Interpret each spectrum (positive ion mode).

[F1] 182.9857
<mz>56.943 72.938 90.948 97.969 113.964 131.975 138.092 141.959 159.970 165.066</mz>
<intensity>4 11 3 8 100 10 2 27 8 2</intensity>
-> Reads as inorganic or metal-containing ion. It comes off at 0.6 min.

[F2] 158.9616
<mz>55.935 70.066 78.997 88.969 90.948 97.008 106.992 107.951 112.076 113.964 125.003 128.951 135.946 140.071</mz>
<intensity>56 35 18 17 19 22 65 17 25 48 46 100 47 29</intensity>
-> Reads as inorganic or metal-containing ion. It comes off at 0.6 min.

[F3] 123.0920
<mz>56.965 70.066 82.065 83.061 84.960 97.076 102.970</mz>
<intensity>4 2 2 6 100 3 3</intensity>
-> Best ion formula, uncertain: C7H11N2+. Much of the strong signal is not assigned to this ion. It comes off at 0.6 min.

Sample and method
Sample origin: Homo sapiens
Instrument: Q Exactive
Study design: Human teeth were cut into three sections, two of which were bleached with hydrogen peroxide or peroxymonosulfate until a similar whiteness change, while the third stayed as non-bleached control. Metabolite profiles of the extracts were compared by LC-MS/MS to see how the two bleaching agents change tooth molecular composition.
This injection: material: tooth crown (enamel and dentin); treatment: no bleaching (control); method: C18 LC-MS/MS positive mode DDA, Q Exactive
Dataset: phase 3 300 human teeth samples
MassIVE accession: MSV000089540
